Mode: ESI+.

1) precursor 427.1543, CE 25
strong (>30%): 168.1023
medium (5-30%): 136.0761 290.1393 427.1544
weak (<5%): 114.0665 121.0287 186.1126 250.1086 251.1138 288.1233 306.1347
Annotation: By mass alone: 168.1023 C9H14NO2+, 136.0761 C8H10NO+. No formula scored well. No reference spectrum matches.

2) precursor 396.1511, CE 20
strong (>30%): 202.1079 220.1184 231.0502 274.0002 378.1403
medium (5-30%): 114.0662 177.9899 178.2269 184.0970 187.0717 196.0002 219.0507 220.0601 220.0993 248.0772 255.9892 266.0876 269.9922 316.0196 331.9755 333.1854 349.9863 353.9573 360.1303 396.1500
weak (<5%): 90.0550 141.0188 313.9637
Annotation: Ion C15H26NO11+, likely [M+H]+ of C15H25NO11; structure open. A better scan would help confirm this.
Annotated peaks: 396.1500 C15H26NO11+ precursor | 378.1403 C15H24NO10+ (H2O lost) | 360.1303 C15H22NO9+ (2 H2O lost) | 266.0876 C9H16NO8+ | 248.0772 C9H14NO7+ | 231.0502 C9H11O7+ | 220.1184 C9H18NO5+ | 219.0507 C8H11O7+ | 202.1079 C9H16NO4+ | 184.0970 C9H14NO3+ | 141.0188 C6H5O4+ | 90.0550 C3H8NO2+

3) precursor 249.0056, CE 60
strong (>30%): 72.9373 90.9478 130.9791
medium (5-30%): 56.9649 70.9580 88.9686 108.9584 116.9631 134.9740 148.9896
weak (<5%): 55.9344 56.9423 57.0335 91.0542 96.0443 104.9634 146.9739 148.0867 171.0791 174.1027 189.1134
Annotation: Reads as inorganic or metal-containing ion.

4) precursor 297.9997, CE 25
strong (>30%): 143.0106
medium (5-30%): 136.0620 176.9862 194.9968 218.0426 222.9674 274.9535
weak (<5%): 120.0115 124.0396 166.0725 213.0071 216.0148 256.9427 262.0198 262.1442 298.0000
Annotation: Precursor loses C2H5NO2 to 222.9674, SO3 to 218.0426. Candidate ion formulas, none certain: C9H9NNaO7S+ (64% of fragment height); C6H13KNO8S+ (55% of fragment height). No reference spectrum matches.

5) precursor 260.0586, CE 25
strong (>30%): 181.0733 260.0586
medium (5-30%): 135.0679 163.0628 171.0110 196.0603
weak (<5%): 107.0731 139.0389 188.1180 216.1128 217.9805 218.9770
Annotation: Candidate ion formulas, none certain: C10H14NO5S+ (70% of fragment height). Top candidate: [M+H]+ of C10H13NO5S. Under C10H14NO5S+: peaks explained: 196.0603 C9H10NO4+, 171.0110 C7H7O3S+. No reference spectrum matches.

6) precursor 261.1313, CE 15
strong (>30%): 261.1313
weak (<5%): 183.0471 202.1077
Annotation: Composition C10H22NaO6+; not identified further. Another ion of the same compound would help confirm this.

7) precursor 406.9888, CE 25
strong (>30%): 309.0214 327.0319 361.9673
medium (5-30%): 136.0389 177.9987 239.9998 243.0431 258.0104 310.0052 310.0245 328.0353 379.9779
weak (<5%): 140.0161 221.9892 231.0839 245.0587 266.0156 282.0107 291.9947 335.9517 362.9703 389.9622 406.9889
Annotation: Reads as iron adduct ion (FeC16H15O7S+).

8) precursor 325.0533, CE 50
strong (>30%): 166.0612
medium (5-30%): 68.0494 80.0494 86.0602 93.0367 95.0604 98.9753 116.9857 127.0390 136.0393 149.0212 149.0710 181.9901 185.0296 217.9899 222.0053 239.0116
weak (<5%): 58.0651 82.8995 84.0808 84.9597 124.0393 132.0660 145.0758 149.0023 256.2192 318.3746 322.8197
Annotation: Ion C12H14NaO9+, likely [M+Na]+ of C12H14O9; structure open. A better scan would help confirm this.
Annotated peaks: 185.0296 C4H9O8+ | 149.0212 C6H6NaO3+ | 127.0390 C6H7O3+

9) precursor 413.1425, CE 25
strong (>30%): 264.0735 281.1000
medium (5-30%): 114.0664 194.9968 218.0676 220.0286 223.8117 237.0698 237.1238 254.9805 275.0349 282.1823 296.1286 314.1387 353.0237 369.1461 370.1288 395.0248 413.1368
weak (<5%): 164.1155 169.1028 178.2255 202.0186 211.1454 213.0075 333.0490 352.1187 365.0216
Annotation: [M+H]+ of C15H20N6O8; a weak lead is N6-Threonylcarbamoyladenosine, CC(O)C(NC(=O)Nc1ncnc2c1ncn2C1OC(CO)C(O)C1O)C(=O)O or something close to it.
Annotated peaks: 281.1000 C10H13N6O4+ | 264.0735 C10H10N5O4+ | 237.1238 C12H17N2O3+ | 218.0676 C9H8N5O2+ | 211.1454 C11H19N2O2+ | 114.0664 C4H8N3O+
Ranked candidates for C15H20N6O8 [M+H]+: N6-Threonylcarbamoyladenosine, CC(O)C(NC(=O)Nc1ncnc2c1ncn2C1OC(CO)C(O)C1O)C(=O)O, p=0.47 | not listed, p=0.53

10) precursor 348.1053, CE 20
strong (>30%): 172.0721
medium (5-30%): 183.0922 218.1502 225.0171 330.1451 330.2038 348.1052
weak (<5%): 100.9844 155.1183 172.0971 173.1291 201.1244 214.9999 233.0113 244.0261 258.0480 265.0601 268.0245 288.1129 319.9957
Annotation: Precursor loses C6H8O6 to 172.0721. By mass alone: 172.0721 C6H10N3O3+. Candidate ion formulas, none certain: C13H22N3O4S2+ (52% of fragment height); C13H14N7O5+ (40% of fragment height). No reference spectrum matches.

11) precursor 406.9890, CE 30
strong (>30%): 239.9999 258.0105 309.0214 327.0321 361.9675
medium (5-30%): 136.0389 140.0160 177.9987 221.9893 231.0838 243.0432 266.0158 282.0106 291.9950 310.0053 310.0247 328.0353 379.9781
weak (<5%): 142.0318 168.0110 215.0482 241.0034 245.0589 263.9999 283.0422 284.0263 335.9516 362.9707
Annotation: Reads as iron adduct ion (FeC16H15O7S+).

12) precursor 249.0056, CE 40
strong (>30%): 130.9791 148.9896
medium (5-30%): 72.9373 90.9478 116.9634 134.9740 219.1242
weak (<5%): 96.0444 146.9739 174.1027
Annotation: Reads as inorganic or metal-containing ion.

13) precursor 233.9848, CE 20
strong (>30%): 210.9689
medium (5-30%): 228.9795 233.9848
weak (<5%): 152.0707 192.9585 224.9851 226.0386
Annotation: Reads as inorganic or metal-containing ion.

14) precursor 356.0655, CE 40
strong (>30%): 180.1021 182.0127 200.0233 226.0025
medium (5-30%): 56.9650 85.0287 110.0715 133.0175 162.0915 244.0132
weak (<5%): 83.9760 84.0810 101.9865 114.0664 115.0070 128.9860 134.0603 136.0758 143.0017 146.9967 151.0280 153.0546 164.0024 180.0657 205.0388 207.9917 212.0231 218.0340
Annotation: Reads as calcium adduct ion (CaC13H18NO8+).

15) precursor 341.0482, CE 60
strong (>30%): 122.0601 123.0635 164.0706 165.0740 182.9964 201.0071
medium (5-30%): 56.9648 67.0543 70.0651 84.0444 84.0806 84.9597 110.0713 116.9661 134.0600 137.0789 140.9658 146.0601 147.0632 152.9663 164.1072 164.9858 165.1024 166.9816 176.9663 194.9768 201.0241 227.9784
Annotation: By mass alone: 134.0600 C8H8NO+, 122.0601 C7H8NO+, 110.0713 C5H8N3+, 84.0806 C5H10N+, 84.0444 C4H6NO+, 70.0651 C4H8N+, 67.0543 C5H7+. No formula scored well. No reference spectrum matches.

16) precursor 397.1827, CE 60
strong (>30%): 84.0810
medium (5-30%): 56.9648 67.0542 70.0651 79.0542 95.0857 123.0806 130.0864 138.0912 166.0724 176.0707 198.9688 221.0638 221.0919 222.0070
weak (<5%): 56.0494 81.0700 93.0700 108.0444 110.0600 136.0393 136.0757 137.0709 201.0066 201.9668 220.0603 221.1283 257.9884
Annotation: Best ion formula, uncertain: C16H33N2O5S2+. A better scan would help confirm this.
Annotated peaks: 176.0707 C10H10NO2+ | 166.0724 C6H16NS2+ | 138.0912 C8H12NO+ | 130.0864 C6H12NO2+ | 123.0806 C8H11O+ | 95.0857 C7H11+ | 84.0810 C5H10N+ | 79.0542 C6H7+ | 70.0651 C4H8N+ | 67.0542 C5H7+

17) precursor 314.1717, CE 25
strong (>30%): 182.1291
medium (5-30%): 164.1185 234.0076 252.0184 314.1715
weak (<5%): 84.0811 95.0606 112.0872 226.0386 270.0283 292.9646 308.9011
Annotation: Precursor loses C5H8O4 to 182.1291. By mass alone: 164.1185 C9H14N3+. Candidate ion formulas, none certain: C14H24N3O5+ (49% of fragment height). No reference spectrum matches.

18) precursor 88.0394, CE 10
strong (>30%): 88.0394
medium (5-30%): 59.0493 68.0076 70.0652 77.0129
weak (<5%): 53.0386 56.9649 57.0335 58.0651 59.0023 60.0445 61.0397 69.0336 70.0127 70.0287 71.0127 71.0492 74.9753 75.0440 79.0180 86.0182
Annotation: Ion C3H6NO2+, likely [M+H]+ of C3H5NO2; structure open.

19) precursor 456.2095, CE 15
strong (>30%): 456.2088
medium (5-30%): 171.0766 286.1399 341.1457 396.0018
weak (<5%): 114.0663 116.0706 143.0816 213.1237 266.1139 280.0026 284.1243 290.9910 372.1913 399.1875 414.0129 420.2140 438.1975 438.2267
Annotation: Ion C19H30N5O8+, likely [M+H]+ of C19H29N5O8; structure open. A better scan would help confirm this.
Annotated peaks: 456.2088 C19H30N5O8+ precursor | 399.1875 C17H27N4O7+ (C2H3NO lost) | 341.1457 C14H21N4O6+ | 286.1399 C12H20N3O5+ | 284.1243 C12H18N3O5+ | 213.1237 C10H17N2O3+ | 171.0766 C7H11N2O3+ | 143.0816 C6H11N2O2+
Ranked candidates for C19H29N5O8 [M+H]+: NCC(=O)N1CC(O)CC1C(=O)N1CC(O)CC1C(=O)NCC(=O)N1CCCC1C(=O)O (in silico), p=0.20 | not listed, p=0.80

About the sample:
Species named by the depositors: Homo sapiens
Data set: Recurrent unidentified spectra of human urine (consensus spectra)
